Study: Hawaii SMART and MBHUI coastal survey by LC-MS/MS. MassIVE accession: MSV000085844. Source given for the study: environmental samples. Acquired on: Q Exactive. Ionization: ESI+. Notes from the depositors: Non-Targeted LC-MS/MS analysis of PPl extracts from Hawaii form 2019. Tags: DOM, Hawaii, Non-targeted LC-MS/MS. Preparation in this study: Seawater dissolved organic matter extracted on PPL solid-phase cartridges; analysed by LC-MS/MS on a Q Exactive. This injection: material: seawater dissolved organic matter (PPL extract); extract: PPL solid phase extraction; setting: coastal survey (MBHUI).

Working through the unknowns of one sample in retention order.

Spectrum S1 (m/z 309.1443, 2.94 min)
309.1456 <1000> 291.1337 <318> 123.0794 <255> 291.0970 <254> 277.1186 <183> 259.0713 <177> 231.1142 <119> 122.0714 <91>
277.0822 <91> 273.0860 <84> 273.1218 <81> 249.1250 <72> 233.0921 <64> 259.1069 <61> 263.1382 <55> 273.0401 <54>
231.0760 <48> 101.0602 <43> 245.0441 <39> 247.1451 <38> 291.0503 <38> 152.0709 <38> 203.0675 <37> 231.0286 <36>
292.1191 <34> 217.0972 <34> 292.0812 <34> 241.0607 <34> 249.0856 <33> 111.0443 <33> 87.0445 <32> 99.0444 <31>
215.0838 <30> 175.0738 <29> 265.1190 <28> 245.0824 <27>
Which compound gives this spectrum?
Composition C15H21N2O5+; not identified further. A better scan would help confirm this.

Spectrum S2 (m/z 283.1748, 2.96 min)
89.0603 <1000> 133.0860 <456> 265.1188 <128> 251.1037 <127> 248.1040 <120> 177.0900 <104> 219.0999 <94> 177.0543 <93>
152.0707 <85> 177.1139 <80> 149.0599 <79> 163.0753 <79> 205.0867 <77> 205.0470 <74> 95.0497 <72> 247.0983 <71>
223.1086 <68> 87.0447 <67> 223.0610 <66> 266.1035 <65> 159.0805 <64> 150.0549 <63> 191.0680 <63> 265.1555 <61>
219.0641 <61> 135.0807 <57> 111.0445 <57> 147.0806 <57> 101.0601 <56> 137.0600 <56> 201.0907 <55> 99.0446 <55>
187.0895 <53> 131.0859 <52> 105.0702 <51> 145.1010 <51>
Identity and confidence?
Fragments with one fitting formula: 152.0707 C8H10NO2+, 137.0600 C8H9O2+, 135.0807 C9H11O+, 133.0860 C6H13O3+, 111.0445 C6H7O2+, 105.0702 C8H9+, 101.0601 C5H9O2+, 99.0446 C5H7O2+, 95.0497 C6H7O+, 89.0603 C4H9O2+, 87.0447 C4H7O2+. Possible markers: 133.0860 (polyethylene glycol unit), 89.0603 (polyethylene glycol unit). Tentative formulas, best first: C12H27O7+ (score 0.45, explains 36%). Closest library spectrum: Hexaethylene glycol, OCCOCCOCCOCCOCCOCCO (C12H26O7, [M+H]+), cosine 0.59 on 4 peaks; too weak to name it.

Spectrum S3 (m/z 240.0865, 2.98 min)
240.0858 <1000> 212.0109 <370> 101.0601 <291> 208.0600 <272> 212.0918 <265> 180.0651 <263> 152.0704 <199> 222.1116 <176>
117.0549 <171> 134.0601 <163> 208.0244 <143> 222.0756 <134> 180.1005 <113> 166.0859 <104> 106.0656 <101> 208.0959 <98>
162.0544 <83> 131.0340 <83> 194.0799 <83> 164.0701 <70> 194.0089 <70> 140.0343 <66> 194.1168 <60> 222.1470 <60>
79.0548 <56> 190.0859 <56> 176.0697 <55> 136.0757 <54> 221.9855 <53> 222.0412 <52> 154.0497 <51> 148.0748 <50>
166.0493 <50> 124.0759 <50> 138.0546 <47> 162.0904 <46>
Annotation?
Precursor loses H2O to 222.0756, CO to 212.0918, CH4O to 208.0600, C2H4O2 to 180.0651. Fragments with one fitting formula: 140.0343 C6H6NO3+, 136.0757 C8H10NO+, 134.0601 C8H8NO+, 131.0340 C5H7O4+, 124.0759 C7H10NO+, 117.0549 C5H9O3+, 106.0656 C7H8N+, 101.0601 C5H9O2+, 79.0548 C6H7+.

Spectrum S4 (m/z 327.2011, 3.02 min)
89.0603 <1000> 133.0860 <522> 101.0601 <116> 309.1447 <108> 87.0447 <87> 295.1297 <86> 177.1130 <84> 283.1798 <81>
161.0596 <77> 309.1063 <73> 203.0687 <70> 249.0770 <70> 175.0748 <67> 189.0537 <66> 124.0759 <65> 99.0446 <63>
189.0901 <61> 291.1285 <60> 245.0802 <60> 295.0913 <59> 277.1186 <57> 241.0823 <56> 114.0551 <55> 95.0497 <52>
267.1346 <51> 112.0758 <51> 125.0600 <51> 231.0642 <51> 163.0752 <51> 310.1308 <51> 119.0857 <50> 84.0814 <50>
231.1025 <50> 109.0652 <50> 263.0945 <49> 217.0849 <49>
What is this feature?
Tentatively heptaethylene glycol, OCCOCCOCCOCCOCCOCCOCCO (C14H30O8, [M+H]+). Likely class: Organooxygen compounds.
Assigned peaks: m/z 87.0447 C4H7O2+; m/z 89.0603 C4H9O2+; m/z 95.0497 C6H7O+; m/z 99.0446 C5H7O2+; m/z 101.0601 C5H9O2+; m/z 109.0652 C7H9O+; m/z 119.0857 C9H11+; m/z 125.0600 C7H9O2+; m/z 133.0860 C6H13O3+ (C8H18O5 lost); m/z 161.0596 C10H9O2+ (C4H22O6 lost); m/z 163.0752 C10H11O2+ (C4H20O6 lost); m/z 177.1130 C8H17O4+ (C6H14O4 lost)
Chance of each structure for C14H30O8 [M+H]+: heptaethylene glycol, OCCOCCOCCOCCOCCOCCOCCO 0.62; none of these 0.38

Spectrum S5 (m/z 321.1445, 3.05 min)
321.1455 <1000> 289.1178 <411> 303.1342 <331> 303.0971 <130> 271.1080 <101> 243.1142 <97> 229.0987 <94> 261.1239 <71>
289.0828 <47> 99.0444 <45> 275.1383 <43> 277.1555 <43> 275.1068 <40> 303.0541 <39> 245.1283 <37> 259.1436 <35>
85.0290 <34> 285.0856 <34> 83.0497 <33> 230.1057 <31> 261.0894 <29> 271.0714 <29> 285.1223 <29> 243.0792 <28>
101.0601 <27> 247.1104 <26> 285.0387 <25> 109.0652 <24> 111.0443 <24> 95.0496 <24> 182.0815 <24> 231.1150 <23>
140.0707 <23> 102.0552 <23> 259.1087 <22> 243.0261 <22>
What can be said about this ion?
Composition C16H21N2O5+; not identified further.
Assigned peaks: m/z 83.0497 C5H7O+; m/z 85.0290 C4H5O2+; m/z 95.0496 C6H7O+; m/z 99.0444 C5H7O2+; m/z 101.0601 C5H9O2+; m/z 102.0552 C4H8NO2+; m/z 109.0652 C7H9O+; m/z 111.0443 C6H7O2+; m/z 140.0707 C7H10NO2+ (C9H11NO3 lost); m/z 182.0815 C9H12NO3+ (C7H9NO2 lost); m/z 229.0987 C13H13N2O2+ (C3H8O3 lost); m/z 243.1142 C14H15N2O2+ (C2H6O3 lost); m/z 245.1283 C14H17N2O2+ (C2H4O3 lost); m/z 259.1087 C14H15N2O3+ (C2H6O2 lost); m/z 261.1239 C14H17N2O3+ (C2H4O2 lost); m/z 271.1080 C15H15N2O3+ (CH6O2 lost); m/z 277.1555 C15H21N2O3+ (CO2 lost); m/z 303.1342 C16H19N2O4+ (H2O lost); m/z 321.1455 precursor

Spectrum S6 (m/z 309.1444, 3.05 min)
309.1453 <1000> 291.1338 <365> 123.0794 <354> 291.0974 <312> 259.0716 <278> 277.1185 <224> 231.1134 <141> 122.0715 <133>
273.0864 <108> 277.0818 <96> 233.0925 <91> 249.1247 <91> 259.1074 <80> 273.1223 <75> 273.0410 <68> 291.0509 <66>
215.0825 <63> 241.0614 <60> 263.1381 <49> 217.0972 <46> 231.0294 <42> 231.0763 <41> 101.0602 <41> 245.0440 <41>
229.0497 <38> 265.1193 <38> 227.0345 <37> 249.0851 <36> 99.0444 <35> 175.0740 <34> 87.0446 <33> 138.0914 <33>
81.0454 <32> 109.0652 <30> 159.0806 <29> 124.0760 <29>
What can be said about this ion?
Composition C15H21N2O5+; not identified further. A better scan would help confirm this.

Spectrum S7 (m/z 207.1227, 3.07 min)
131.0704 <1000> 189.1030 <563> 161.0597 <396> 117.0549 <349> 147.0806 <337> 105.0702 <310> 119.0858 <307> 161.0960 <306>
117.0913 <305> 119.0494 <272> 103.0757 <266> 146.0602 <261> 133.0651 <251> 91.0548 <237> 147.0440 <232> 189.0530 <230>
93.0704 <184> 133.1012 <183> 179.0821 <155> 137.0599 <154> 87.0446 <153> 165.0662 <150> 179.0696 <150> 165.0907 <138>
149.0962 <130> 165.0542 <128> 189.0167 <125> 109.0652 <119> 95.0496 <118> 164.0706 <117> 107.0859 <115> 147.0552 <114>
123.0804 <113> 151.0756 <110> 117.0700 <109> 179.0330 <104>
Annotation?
Fragments with one fitting formula: 146.0602 C9H8NO+, 131.0704 C6H11O3+, 117.0913 C6H13O2+, 117.0549 C5H9O3+, 103.0757 C5H11O2+, 93.0704 C7H9+, 91.0548 C7H7+, 87.0446 C4H7O2+. Possible markers: 91.0548 (benzyl or tropylium).

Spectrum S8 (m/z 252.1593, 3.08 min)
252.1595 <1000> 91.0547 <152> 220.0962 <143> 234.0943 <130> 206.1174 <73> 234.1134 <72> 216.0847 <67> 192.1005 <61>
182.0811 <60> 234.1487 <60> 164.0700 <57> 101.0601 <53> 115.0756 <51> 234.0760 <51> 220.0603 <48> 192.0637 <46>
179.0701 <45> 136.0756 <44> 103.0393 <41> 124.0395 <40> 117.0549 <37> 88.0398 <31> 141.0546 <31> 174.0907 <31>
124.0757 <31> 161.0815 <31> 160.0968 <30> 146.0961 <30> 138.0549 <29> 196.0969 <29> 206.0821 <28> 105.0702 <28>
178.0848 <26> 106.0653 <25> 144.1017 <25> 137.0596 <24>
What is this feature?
Ion formula probably C14H22NO3+.
Assigned peaks: m/z 88.0398 C3H6NO2+ (C11H16O lost); m/z 91.0547 C7H7+ (C7H15NO3 lost); m/z 101.0601 C5H9O2+ (C9H13NO lost); m/z 103.0393 C4H7O3+ (C10H15N lost); m/z 105.0702 C8H9+ (C6H13NO3 lost); m/z 106.0653 C7H8N+ (C7H14O3 lost); m/z 115.0756 C6H11O2+ (C8H11NO lost); m/z 117.0549 C5H9O3+ (C9H13N lost); m/z 124.0395 C6H6NO2+ (C8H16O lost); m/z 124.0757 C7H10NO+ (C7H12O2 lost); m/z 136.0756 C8H10NO+ (C6H12O2 lost); m/z 137.0596 C8H9O2+ (C6H13NO lost); m/z 138.0549 C7H8NO2+ (C7H14O lost); m/z 141.0546 C7H9O3+ (C7H13N lost); m/z 144.1017 C7H14NO2+ (C7H8O lost); m/z 146.0961 C10H12N+ (C4H10O3 lost); m/z 160.0968 C7H14NO3+ (C7H8 lost); m/z 179.0701 C10H11O3+ (C4H11N lost); m/z 182.0811 C9H12NO3+ (C5H10 lost); m/z 196.0969 C10H14NO3+ (C4H8 lost); m/z 206.1174 C12H16NO2+ (C2H6O lost); m/z 234.1487 C14H20NO2+ (H2O lost); m/z 252.1595 precursor

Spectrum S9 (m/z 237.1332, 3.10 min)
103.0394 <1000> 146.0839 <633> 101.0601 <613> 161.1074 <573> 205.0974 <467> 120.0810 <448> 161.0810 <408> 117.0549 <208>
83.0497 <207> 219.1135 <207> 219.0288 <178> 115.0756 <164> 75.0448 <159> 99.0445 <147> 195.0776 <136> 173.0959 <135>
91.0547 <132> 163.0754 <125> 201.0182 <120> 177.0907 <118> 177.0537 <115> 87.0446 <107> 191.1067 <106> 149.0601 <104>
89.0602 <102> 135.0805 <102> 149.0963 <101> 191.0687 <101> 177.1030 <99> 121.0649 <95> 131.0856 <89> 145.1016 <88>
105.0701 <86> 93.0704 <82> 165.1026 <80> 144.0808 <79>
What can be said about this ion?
Fragments with one fitting formula: 165.1026 C9H13N2O+, 161.1074 C10H13N2+, 161.0810 C7H13O4+, 145.1016 C11H13+, 120.0810 C8H10N+, 117.0549 C5H9O3+, 115.0756 C6H11O2+, 103.0394 C4H7O3+, 101.0601 C5H9O2+, 93.0704 C7H9+, 91.0547 C7H7+, 89.0602 C4H9O2+, 87.0446 C4H7O2+, 83.0497 C5H7O+, 75.0448 C3H7O2+. Possible markers: 120.0810 (phenylalanine immonium).

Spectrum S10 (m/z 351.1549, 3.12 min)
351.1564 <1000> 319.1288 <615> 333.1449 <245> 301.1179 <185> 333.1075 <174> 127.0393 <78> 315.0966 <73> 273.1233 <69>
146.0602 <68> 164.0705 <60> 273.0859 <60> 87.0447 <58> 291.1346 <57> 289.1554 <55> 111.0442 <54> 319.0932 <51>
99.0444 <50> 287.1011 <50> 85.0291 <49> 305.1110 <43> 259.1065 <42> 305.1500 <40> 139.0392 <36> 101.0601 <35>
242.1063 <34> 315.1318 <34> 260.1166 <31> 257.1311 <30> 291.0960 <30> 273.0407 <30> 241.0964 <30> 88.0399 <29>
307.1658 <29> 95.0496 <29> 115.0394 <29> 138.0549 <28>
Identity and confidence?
Composition C17H23N2O6+; not identified further.

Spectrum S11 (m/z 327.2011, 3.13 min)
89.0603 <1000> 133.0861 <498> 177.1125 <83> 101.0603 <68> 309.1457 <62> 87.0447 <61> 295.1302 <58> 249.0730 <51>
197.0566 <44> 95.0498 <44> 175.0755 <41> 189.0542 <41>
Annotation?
Tentatively heptaethylene glycol, OCCOCCOCCOCCOCCOCCOCCO or a related isomer (C14H30O8, [M+H]+).
Assigned peaks: m/z 87.0447 C4H7O2+; m/z 89.0603 C4H9O2+; m/z 95.0498 C6H7O+; m/z 101.0603 C5H9O2+; m/z 133.0861 C6H13O3+ (C8H18O5 lost); m/z 175.0755 C11H11O2+ (C3H20O6 lost); m/z 177.1125 C8H17O4+ (C6H14O4 lost)
Chance of each structure for C14H30O8 [M+H]+: heptaethylene glycol, OCCOCCOCCOCCOCCOCCOCCO 0.13; none of these 0.87

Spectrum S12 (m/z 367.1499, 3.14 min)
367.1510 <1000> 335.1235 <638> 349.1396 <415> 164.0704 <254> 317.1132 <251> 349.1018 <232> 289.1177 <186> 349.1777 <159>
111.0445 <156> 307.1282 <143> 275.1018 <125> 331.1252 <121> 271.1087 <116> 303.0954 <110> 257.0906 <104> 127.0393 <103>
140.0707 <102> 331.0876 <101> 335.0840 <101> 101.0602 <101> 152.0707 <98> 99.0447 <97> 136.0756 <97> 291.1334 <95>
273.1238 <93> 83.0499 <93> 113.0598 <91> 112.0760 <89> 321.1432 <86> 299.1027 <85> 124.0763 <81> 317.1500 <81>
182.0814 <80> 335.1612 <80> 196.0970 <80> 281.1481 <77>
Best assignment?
Ion C17H23N2O7+, likely [M+H]+ of C17H22N2O7; structure open. A better scan would help confirm this.
Assigned peaks: m/z 83.0499 C5H7O+; m/z 99.0447 C5H7O2+; m/z 101.0602 C5H9O2+; m/z 111.0445 C6H7O2+; m/z 112.0760 C6H10NO+; m/z 113.0598 C6H9O2+; m/z 124.0763 C7H10NO+; m/z 127.0393 C6H7O3+; m/z 136.0756 C8H10NO+; m/z 140.0707 C7H10NO2+; m/z 152.0707 C8H10NO2+; m/z 164.0704 C9H10NO2+; m/z 182.0814 C9H12NO3+ (C8H11NO4 lost); m/z 196.0970 C10H14NO3+ (C7H9NO4 lost); m/z 257.0906 C11H15NO6+•; m/z 271.1087 C15H15N2O3+ (C2H8O4 lost); m/z 273.1238 C15H17N2O3+ (C2H6O4 lost); m/z 299.1027 C16H15N2O4+ (CH8O3 lost); m/z 317.1132 C16H17N2O5+ (CH6O2 lost); m/z 349.1396 C17H21N2O6+ (H2O lost); m/z 367.1510 precursor

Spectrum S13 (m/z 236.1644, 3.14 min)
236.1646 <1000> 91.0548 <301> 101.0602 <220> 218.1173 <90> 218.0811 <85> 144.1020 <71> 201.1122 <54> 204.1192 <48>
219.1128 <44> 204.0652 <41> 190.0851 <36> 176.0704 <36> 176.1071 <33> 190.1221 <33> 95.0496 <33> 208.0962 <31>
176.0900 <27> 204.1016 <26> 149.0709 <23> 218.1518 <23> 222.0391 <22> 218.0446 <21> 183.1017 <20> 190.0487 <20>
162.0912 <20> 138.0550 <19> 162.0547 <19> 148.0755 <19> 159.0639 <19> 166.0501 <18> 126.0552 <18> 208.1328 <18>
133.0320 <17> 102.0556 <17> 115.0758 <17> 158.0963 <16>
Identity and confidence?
Composition C14H22NO2+; not identified further. A better scan would help confirm this.
Assigned peaks: m/z 91.0548 C7H7+ (C7H15NO2 lost); m/z 95.0496 C6H7O+ (C8H15NO lost); m/z 101.0602 C5H9O2+ (C9H13N lost); m/z 102.0556 C4H8NO2+ (C10H14 lost); m/z 115.0758 C6H11O2+ (C8H11N lost); m/z 126.0552 C6H8NO2+ (C8H14 lost); m/z 138.0550 C7H8NO2+ (C7H14 lost); m/z 144.1020 C7H14NO2+ (C7H8 lost); m/z 148.0755 C9H10NO+ (C5H12O lost); m/z 158.0963 C11H12N+ (C3H10O2 lost); m/z 162.0912 C10H12NO+ (C4H10O lost); m/z 176.1071 C11H14NO+ (C3H8O lost); m/z 236.1646 precursor
Chance of each structure for C14H21NO2 [M+H]+: 5-(1-phenylpropan-2-ylamino)pentanoic acid, CC(Cc1ccccc1)NCCCCC(=O)O 0.17; 3-methyl-2-(1-phenylpropan-2-ylamino)butanoic acid, CC(Cc1ccccc1)NC(C(=O)O)C(C)C 0.04; none of these 0.79

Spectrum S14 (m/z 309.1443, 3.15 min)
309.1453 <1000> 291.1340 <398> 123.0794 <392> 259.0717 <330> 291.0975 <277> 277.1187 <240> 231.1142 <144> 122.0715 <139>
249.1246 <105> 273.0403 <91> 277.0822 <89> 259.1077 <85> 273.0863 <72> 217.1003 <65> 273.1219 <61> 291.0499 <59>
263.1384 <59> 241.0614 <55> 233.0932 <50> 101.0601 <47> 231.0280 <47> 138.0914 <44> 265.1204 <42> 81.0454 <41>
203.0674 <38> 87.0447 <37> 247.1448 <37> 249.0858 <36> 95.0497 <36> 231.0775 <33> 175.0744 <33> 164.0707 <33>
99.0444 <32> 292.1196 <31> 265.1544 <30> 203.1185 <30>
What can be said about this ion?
Composition C15H21N2O5+; not identified further. A better scan would help confirm this.

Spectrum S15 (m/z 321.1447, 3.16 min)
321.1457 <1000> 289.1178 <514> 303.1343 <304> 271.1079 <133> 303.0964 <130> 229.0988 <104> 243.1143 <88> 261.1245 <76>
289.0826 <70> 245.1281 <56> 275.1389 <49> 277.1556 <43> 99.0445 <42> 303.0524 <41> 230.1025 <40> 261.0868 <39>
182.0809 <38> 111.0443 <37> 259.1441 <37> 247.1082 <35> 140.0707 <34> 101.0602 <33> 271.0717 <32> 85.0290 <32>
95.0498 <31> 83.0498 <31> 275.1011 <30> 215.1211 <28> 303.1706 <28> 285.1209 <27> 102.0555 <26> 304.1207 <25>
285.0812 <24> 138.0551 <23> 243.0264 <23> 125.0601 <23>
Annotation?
Composition C16H21N2O5+; not identified further.

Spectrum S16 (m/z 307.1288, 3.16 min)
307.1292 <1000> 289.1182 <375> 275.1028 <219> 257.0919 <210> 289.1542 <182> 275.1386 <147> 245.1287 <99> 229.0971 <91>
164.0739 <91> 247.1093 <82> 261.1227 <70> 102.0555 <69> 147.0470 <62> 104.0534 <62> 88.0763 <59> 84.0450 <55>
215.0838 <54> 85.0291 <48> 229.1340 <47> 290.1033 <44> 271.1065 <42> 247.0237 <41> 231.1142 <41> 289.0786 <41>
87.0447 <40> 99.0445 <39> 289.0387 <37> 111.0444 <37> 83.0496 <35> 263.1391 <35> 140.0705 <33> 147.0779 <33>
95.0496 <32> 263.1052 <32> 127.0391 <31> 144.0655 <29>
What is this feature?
Composition C15H19N2O5+; not identified further.
